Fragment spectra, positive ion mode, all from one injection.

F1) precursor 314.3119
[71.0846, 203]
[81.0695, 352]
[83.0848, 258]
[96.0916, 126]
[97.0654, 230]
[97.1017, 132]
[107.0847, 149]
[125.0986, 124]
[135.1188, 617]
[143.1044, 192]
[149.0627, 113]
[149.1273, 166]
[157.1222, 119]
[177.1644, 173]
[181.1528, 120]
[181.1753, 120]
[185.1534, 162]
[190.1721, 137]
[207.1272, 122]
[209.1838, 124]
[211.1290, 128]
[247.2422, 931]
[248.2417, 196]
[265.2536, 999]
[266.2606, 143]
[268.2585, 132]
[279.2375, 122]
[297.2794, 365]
Fragments with one fitting formula: 97.1017 C7H13+, 83.0848 C6H11+, 71.0846 C5H11+. Formula: undetermined. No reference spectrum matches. RT = 815 s

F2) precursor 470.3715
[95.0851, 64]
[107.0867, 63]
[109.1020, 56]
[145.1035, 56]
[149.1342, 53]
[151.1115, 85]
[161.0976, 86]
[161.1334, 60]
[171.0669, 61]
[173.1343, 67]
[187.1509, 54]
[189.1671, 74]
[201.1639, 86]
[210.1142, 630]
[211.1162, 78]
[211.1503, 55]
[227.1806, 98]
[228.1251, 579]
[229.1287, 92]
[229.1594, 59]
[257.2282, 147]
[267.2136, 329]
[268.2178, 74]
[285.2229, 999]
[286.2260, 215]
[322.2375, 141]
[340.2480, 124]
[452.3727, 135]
Tentative composition C31H49O3+. What was isolated is the M+1 isotope of that ion. RT = 789 s

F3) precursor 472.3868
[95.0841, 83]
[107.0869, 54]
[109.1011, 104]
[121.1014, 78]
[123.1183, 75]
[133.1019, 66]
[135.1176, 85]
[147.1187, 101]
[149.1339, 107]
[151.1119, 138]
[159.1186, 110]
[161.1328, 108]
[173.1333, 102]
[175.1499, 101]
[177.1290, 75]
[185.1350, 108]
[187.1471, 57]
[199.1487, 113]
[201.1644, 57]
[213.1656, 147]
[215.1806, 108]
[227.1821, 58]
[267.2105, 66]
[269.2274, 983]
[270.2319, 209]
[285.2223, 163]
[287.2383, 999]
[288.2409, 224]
Fragments with one fitting formula: 149.1339 C11H17+, 135.1176 C10H15+, 123.1183 C9H15+, 121.1014 C9H13+, 107.0869 C8H11+. Formula: undetermined. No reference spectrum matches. RT = 806 s

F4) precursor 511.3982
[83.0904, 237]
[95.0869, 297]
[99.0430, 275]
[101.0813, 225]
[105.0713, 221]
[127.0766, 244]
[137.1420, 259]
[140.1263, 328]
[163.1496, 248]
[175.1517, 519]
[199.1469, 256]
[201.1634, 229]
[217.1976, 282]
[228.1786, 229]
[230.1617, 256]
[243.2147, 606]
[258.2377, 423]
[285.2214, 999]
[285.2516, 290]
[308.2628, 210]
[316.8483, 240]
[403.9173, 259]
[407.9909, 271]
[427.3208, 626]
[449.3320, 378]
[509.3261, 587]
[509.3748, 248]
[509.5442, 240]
Fragments with one fitting formula: 163.1496 C12H19+, 95.0869 C7H11+. Formula: undetermined. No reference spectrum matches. RT = 789 s

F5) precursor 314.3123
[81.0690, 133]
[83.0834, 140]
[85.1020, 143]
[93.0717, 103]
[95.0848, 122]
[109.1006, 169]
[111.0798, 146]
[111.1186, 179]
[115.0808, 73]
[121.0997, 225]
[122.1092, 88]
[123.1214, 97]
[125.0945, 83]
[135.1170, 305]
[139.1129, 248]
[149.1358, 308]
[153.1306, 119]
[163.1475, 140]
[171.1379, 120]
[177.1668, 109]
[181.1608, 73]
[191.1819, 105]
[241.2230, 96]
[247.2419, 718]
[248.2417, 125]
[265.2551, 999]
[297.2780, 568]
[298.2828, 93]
Fragments with one fitting formula: 85.1020 C6H13+. Formula: undetermined. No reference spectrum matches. RT = 818 s

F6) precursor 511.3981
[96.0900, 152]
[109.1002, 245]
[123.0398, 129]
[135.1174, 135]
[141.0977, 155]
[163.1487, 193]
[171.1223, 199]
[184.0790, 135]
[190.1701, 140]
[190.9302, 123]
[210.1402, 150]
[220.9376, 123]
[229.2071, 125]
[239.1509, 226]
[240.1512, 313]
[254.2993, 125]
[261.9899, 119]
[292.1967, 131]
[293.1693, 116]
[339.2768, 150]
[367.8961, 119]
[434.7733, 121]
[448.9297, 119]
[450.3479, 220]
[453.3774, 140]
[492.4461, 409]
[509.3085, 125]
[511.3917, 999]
Fragments with one fitting formula: 163.1487 C12H19+, 135.1174 C10H15+. Formula: undetermined. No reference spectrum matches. RT = 792 s

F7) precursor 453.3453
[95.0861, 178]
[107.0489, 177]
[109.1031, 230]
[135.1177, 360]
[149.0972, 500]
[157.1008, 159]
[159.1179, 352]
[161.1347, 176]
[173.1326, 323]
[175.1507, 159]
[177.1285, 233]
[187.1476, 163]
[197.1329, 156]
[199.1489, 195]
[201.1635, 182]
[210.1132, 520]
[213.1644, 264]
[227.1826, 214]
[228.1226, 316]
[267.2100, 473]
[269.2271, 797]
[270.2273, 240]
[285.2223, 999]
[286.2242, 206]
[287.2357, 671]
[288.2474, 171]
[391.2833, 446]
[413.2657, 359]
Fragments with one fitting formula: 135.1177 C10H15+, 95.0861 C7H11+. Candidate ion formulas, none certain: C29H45N2O2+ 0.13. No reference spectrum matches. RT = 787 s

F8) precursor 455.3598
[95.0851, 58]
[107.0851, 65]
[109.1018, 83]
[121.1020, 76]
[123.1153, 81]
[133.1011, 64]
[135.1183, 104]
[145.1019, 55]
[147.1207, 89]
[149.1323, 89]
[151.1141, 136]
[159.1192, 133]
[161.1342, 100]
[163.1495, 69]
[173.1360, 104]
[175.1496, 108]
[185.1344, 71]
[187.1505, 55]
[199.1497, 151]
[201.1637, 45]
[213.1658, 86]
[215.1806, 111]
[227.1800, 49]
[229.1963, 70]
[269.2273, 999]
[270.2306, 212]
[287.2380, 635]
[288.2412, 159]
Fragments with one fitting formula: 163.1495 C12H19+, 135.1183 C10H15+, 121.1020 C9H13+, 109.1018 C8H13+. Formula: undetermined. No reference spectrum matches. RT = 806 s

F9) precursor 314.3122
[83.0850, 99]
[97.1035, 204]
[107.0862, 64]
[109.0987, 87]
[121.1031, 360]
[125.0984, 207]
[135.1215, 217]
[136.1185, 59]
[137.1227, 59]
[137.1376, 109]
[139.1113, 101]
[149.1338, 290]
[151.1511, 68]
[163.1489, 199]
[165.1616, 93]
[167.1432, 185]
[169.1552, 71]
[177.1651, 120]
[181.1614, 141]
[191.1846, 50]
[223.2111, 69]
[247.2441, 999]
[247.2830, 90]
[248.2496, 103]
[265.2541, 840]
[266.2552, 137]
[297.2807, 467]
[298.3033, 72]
Fragments with one fitting formula: 107.0862 C8H11+, 83.0850 C6H11+. Formula: undetermined. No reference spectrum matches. RT = 818 s

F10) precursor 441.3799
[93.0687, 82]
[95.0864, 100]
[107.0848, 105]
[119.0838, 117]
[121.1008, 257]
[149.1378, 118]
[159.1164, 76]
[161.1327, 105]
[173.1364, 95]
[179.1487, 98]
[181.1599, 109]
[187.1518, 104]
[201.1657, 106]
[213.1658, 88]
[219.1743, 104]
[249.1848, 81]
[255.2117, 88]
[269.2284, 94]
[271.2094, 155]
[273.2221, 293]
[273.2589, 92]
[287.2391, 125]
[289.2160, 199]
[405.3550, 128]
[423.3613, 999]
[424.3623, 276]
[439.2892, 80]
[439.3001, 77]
Losses from the precursor: 2 H2O to 405.3550. Fragments with one fitting formula: 149.1378 C5H17N4O+, 95.0864 C7H11+. Formula: undetermined. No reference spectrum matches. RT = 799 s

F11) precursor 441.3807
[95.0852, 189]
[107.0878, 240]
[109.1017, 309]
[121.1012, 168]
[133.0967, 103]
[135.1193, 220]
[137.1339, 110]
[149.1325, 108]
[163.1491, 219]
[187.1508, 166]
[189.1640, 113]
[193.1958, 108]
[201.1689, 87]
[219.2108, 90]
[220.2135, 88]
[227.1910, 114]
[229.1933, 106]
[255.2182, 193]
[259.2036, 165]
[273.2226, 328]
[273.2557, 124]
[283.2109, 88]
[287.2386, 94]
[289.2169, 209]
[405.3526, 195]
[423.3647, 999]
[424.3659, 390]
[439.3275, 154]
Fragments with one fitting formula: 163.1491 C12H19+, 137.1339 C10H17+, 109.1017 C8H13+. Formula: undetermined. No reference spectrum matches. RT = 803 s

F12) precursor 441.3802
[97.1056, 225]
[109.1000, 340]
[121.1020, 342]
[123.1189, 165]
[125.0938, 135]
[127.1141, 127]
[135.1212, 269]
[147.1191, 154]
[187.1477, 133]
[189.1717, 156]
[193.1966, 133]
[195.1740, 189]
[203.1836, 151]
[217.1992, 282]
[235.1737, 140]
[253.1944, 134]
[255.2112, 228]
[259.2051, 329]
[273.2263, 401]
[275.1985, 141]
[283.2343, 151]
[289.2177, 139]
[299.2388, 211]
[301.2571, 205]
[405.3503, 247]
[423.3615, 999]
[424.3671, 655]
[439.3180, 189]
Fragments with one fitting formula: 121.1020 C9H13+. Formula: undetermined. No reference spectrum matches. RT = 804 s

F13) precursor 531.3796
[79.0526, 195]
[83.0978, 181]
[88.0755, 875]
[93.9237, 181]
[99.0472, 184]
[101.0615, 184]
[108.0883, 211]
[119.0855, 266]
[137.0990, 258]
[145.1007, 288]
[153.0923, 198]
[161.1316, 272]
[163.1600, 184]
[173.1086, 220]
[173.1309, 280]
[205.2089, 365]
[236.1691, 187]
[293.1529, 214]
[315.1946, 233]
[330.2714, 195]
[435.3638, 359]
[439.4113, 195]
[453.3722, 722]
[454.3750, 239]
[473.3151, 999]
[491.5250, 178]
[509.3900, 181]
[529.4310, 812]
Fragments with one fitting formula: 88.0755 C4H10NO+. Formula: undetermined. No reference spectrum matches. RT = 792 s

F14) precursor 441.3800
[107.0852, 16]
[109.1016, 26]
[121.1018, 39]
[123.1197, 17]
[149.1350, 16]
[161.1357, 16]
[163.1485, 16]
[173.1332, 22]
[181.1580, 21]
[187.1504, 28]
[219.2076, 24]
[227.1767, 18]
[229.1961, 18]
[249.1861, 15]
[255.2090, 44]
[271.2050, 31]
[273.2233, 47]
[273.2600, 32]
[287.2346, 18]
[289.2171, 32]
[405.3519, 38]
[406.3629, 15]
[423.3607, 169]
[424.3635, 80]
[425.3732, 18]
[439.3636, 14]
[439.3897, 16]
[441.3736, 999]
Fragments with one fitting formula: 163.1485 C12H19+, 121.1018 C9H13+, 109.1016 C8H13+. Formula: undetermined. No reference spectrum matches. RT = 800 s

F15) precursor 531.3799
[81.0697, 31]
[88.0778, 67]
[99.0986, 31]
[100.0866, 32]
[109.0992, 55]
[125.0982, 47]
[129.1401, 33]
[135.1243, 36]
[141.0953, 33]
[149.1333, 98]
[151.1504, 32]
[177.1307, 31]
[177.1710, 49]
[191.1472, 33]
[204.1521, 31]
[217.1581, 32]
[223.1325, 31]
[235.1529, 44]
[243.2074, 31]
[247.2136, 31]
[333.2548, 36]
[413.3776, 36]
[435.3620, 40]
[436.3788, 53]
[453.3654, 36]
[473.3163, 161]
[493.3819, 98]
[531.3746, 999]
Fragments with one fitting formula: 149.1333 C11H17+, 129.1401 C7H17N2+. Formula: undetermined. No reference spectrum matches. RT = 793 s

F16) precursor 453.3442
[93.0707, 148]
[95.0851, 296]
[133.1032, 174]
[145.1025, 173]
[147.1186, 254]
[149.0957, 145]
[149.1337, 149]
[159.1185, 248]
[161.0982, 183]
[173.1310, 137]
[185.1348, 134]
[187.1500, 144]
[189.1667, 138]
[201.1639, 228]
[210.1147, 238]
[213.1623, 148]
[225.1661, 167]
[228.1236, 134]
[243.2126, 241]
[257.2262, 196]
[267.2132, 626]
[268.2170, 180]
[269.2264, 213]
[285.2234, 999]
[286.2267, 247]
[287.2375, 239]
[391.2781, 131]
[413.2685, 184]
Fragments with one fitting formula: 149.1337 C11H17+, 93.0707 C7H9+. Formula: undetermined. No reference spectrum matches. RT = 789 s

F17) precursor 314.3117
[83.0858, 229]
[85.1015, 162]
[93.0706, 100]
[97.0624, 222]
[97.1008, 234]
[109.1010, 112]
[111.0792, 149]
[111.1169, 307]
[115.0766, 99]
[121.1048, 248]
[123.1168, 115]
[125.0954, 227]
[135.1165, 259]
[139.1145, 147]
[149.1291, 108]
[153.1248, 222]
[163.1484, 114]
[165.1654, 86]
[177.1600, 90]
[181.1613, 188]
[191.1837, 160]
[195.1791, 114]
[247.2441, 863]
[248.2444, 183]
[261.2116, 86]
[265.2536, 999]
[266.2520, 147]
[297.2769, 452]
Fragments with one fitting formula: 111.1169 C8H15+, 97.1008 C7H13+, 93.0706 C7H9+, 85.1015 C6H13+, 83.0858 C6H11+. Formula: undetermined. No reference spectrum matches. RT = 817 s

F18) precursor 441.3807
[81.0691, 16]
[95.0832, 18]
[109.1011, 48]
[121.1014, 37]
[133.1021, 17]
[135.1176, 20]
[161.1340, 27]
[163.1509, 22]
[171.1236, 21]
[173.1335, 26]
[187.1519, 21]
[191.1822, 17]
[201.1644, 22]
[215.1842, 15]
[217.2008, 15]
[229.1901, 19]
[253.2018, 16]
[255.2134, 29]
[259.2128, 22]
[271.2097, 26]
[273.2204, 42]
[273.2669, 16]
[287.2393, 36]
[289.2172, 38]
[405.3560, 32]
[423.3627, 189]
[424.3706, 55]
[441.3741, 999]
Losses from the precursor: 2 H2O to 405.3560. Fragments with one fitting formula: 135.1176 C10H15+, 121.1014 C9H13+. Formula: undetermined. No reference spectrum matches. RT = 802 s

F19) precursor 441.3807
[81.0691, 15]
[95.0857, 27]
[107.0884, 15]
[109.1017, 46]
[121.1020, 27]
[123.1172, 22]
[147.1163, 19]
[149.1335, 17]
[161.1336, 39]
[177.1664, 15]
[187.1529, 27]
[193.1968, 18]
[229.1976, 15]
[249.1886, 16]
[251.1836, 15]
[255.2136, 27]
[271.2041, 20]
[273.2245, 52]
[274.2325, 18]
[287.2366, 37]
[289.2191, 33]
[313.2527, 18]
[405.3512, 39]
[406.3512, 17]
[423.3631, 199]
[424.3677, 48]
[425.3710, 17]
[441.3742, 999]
Fragments with one fitting formula: 149.1335 C11H17+, 123.1172 C9H15+, 121.1020 C9H13+, 109.1017 C8H13+. Formula: undetermined. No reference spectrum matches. RT = 801 s

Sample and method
Organism or sample type: Euphorbia myrsinites
Instrument: Maxis II q-TOF
Preparation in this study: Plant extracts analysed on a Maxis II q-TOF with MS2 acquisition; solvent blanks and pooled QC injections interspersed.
This injection: material: stem
Data set: Various plant parts
